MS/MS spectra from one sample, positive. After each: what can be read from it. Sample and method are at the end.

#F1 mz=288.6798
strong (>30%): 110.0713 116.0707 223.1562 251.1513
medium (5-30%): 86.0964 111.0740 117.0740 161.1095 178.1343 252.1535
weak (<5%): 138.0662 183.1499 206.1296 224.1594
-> Low-mass fragments fit 86.0964 C5H12N+. No formula scored well. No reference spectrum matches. Elutes at 2.5 min.

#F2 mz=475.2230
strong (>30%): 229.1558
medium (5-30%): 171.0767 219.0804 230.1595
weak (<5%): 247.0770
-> Composition C20H35N4O7S+; not identified further. Elutes at 2.5 min.

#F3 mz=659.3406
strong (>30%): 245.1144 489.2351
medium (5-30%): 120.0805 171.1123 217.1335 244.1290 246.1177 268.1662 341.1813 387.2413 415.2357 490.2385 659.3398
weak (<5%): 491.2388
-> Likely CC(NC(=O)C(N)C(C)C)C(=O)N1CCCC1C(=O)NC(Cc1ccccc1)C(=O)N1CCCC1C(=O)NC(CCC(=O)O)C(=O)O or a close isomer (C32H46N6O9, [M+H]+). (p = 0.78). Elutes at 2.6 min.
Structure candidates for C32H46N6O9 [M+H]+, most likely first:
- CC(NC(=O)C(N)C(C)C)C(=O)N1CCCC1C(=O)NC(Cc1ccccc1)C(=O)N1CCCC1C(=O)NC(CCC(=O)O)C(=O)O (78%)
- not listed (22%)
Peaks:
- 120.0805 = C8H10N+
- 171.1123 = C8H15N2O2+
- 217.1335 = C13H17N2O+
- 244.1290 = C10H18N3O4+
- 245.1144 = C11H13N6O+
- 268.1662 = C13H22N3O3+
- 489.2351 = C24H33N4O7+
- 659.3398 = C32H47N6O9+ (precursor)

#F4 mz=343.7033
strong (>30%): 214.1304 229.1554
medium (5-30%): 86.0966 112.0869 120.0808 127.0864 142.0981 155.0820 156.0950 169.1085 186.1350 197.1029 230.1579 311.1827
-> Low-mass fragments fit 127.0864 C6H11N2O+, 120.0808 C8H10N+, 112.0869 C5H10N3+, 86.0966 C5H12N+. No formula scored well. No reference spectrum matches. Elutes at 2.6 min.

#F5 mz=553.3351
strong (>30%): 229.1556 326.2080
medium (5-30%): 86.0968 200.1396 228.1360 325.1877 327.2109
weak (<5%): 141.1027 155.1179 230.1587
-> Tentatively CCC(C)C(NC(=O)C(N)CC(N)=O)C(=O)N1CCCC1C(=O)N1CCCC1C(=O)NC(CC(C)C)C(=O)O or a related isomer (C26H44N6O7, [M+H]+). (p = 0.52). Elutes at 2.6 min.
Structure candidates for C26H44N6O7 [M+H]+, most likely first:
- CCC(C)C(NC(=O)C(N)CC(N)=O)C(=O)N1CCCC1C(=O)N1CCCC1C(=O)NC(CC(C)C)C(=O)O (30%)
- CCC(C)C(NC(=O)C1CCCN1C(=O)C1CCCN1C(=O)C(NC(=O)C(N)CC(N)=O)C(C)CC)C(=O)O (in silico) (10%)
- not listed (60%)
Peaks:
- 86.0968 = C5H12N+
- 155.1179 = C8H15N2O+
- 200.1396 = C9H18N3O2+
- 229.1556 = C11H21N2O3+
- 325.1877 = C15H25N4O4+
- 326.2080 = C16H28N3O4+

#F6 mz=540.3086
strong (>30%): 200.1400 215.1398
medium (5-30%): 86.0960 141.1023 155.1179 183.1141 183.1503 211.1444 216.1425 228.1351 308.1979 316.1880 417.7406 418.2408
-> Low-mass fragments fit 155.1179 C8H15N2O+, 141.1023 C7H13N2O+, 86.0960 C5H12N+. No formula scored well. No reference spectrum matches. Elutes at 2.6 min.

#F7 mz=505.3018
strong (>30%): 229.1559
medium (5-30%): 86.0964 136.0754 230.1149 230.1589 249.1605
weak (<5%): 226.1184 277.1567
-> Ion C26H41N4O6+, likely [M+H]+ of C26H40N4O6; structure open. Elutes at 2.6 min.

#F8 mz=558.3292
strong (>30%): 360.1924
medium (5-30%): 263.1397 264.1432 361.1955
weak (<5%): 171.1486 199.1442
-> Likely CC(C)C(N)C(=O)NC(C(=O)N1CCCC1C(=O)N1CCCC1C(=O)NC(Cc1ccccc1)C(=O)O)C(C)C or a close isomer (C29H43N5O6, [M+H]+). (p = 0.78). Elutes at 2.7 min.
Structure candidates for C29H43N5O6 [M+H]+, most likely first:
- CC(C)C(N)C(=O)NC(C(=O)N1CCCC1C(=O)N1CCCC1C(=O)NC(Cc1ccccc1)C(=O)O)C(C)C (78%)
- not listed (22%)
Peaks:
- 263.1397 = C14H19N2O3+
- 360.1924 = C19H26N3O4+

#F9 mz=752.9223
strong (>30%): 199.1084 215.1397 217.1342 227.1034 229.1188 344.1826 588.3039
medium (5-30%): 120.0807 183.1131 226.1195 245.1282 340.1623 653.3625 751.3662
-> Low-mass fragments fit 120.0807 C8H10N+. No formula scored well. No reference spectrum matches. Elutes at 2.7 min.

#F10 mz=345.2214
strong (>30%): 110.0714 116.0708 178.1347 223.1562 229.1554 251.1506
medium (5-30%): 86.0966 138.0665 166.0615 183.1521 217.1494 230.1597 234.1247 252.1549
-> Probably not a sample metabolite as such: magnesium adduct ion, MgC13H34N2O5Na+. (p = 0.51). Elutes at 2.7 min.

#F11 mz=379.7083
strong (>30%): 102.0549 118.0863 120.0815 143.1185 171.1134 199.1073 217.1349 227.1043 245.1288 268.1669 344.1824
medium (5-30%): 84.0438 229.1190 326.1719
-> Low-mass fragments fit 118.0863 C5H12NO2+, 102.0549 C4H8NO2+. No formula scored well. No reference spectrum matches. Elutes at 2.7 min.

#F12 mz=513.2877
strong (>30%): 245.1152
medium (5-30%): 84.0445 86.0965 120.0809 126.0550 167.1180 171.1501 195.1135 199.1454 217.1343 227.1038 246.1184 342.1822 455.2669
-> Low-mass fragments fit 167.1180 C9H15N2O+, 126.0550 C6H8NO2+, 120.0809 C8H10N+, 86.0965 C5H12N+, 84.0445 C4H6NO+. No formula scored well. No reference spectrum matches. Elutes at 2.7 min.

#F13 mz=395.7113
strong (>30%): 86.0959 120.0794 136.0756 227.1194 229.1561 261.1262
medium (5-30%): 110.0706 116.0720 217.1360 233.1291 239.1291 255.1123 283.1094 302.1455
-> Low-mass fragments fit 136.0756 C8H10NO+. No formula scored well. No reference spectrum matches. Elutes at 2.8 min.

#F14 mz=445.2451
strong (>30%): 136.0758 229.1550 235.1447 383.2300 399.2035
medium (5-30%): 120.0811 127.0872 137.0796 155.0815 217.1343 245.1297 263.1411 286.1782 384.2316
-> Losses from the precursor: C2H6O to 399.2035. Low-mass fragments fit 155.0815 C7H11N2O2+, 136.0758 C8H10NO+, 120.0811 C8H10N+. No formula scored well. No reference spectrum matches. Elutes at 2.8 min.

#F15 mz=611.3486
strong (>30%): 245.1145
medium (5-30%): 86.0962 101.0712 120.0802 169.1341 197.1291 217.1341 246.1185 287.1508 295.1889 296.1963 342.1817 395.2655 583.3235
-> Low-mass fragments fit 101.0712 C4H9N2O+, 86.0962 C5H12N+. No formula scored well. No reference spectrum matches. Elutes at 2.8 min.

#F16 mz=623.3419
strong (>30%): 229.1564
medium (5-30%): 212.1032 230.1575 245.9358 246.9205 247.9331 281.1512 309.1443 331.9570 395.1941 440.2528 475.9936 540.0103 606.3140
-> Ion C29H47N6O9+, likely [M+H]+ of C29H46N6O9; structure open. Elutes at 2.9 min.

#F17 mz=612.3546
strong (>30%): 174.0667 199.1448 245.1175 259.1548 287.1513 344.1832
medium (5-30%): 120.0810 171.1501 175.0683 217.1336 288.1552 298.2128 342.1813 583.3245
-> Low-mass fragments fit 120.0810 C8H10N+. No formula scored well. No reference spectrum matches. Elutes at 2.9 min.

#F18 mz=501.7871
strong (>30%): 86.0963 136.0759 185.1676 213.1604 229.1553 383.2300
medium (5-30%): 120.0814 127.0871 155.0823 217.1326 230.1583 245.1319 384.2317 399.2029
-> Low-mass fragments fit 136.0759 C8H10NO+, 127.0871 C6H11N2O+, 86.0963 C5H12N+. No formula scored well. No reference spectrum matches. Elutes at 2.9 min.

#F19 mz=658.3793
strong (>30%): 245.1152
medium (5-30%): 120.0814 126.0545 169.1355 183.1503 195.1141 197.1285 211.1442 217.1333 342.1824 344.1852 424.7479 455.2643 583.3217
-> No formula scored well. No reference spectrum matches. Elutes at 3.0 min.

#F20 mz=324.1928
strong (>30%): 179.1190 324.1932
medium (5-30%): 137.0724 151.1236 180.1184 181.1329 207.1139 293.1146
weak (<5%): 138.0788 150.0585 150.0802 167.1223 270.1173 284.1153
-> Composition C16H26N3O4+; not identified further. This scan alone may not settle the call. Elutes at 3.0 min.

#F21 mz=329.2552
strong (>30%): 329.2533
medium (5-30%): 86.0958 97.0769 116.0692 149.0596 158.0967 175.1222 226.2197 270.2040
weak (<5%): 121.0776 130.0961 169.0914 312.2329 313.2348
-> Ion C16H33N4O3+, likely [M+H]+ of C16H32N4O3; structure open. Elutes at 3.1 min.

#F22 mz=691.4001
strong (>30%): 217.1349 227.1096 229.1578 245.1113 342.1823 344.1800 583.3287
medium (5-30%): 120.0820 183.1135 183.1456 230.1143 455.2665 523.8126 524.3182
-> No formula scored well. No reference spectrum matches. Elutes at 3.1 min.

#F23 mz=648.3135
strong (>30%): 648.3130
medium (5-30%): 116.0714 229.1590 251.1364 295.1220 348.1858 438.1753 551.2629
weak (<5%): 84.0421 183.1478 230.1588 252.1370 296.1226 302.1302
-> Ion C31H43N7NaO7+, likely [M+Na]+ of C31H43N7O7; structure open. Another ion of the same compound would help confirm this. (p = 0.86). Elutes at 3.1 min.
Peaks:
- 84.0421 = C2H7NNaO+
- 116.0714 = C5H10NO2+
- 229.1590 = C16H21O+
- 230.1588 = C7H21N5NaO2+
- 251.1364 = C11H20N2NaO3+
- 252.1370 = C15H16N4+•
- 295.1220 = C7H20N4NaO7+
- 348.1858 = C11H27N5NaO6+
- 438.1753 = C20H25N5NaO5+
- 648.3130 = C31H43N7NaO7+ (precursor)

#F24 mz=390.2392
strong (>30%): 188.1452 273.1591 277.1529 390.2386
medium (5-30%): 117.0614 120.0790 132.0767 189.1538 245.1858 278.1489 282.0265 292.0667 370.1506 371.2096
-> Tentative composition C21H32N3O4+. This scan alone may not settle the call. Elutes at 3.1 min.

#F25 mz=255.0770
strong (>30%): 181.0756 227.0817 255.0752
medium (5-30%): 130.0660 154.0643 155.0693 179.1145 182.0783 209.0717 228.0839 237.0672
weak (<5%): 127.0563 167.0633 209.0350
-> Ion C14H11N2O3+, likely [M+H]+ of C14H10N2O3; structure open. This scan alone may not settle the call. (p = 0.92). Elutes at 3.2 min.
Structure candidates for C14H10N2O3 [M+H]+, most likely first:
- O=C(O)c1cc2c([nH]c3ccccc32)c(C=CO)n1 (in silico) (6%)
- 9H-Pyrido(3,4-b)indole-3-carboxylic acid, 1-acetyl-, CC(=O)c1nc(C(=O)O)cc2c1[nH]c1ccccc12 (5%)
- 5-methyl-4-oxo-1H-1,10-phenanthroline-2-carboxylic acid, Cc1cc2cccnc2c2[nH]c(C(=O)O)cc(=O)c12 (3%)
- not listed (86%)
Peaks:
- 130.0660 = C9H8N+
- 154.0643 = C11H8N+
- 181.0756 = C12H9N2+ loss of C2H2O3
- 209.0717 = C13H9N2O+ loss of CH2O2
- 227.0817 = C13H11N2O2+ loss of CO
- 255.0752 = C14H11N2O3+ (precursor)

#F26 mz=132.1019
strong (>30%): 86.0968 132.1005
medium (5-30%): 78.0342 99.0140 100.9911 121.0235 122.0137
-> Ion C6H14NO2+, likely [M+H]+ of C6H13NO2; structure open. Likely class: Carboxylic acids and derivatives. (p = 0.79). Elutes at 3.2 min.
Peaks:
- 86.0968 = C5H12N+ loss of CH2O2
- 132.1005 = C6H14NO2+ (precursor)

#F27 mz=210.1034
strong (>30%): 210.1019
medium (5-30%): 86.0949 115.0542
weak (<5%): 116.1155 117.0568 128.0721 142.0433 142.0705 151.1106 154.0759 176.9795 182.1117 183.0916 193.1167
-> Composition C13H12N3+; not identified further. This scan alone may not settle the call. Elutes at 3.2 min.

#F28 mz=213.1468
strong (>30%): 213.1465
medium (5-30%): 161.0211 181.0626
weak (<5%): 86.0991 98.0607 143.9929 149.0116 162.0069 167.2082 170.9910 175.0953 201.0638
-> Tentative composition C10H22NaO3+. Another ion of the same compound would help confirm this. Elutes at 3.2 min.

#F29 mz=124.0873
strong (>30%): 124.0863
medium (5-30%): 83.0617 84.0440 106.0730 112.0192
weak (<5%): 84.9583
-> Composition C6H10N3+; not identified further. This scan alone may not settle the call. Elutes at 3.3 min.

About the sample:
Organism: Escherichia coli
MS platform: maXis 4G
Preparation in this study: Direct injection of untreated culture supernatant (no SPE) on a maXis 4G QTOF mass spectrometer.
Extract: untreated, no SPE
Setting: American Gut bloom isolates
Method: direct injection, maXis 4G
Material: culture supernatant
Data set: AMG Bloom Attack untreated supernatant
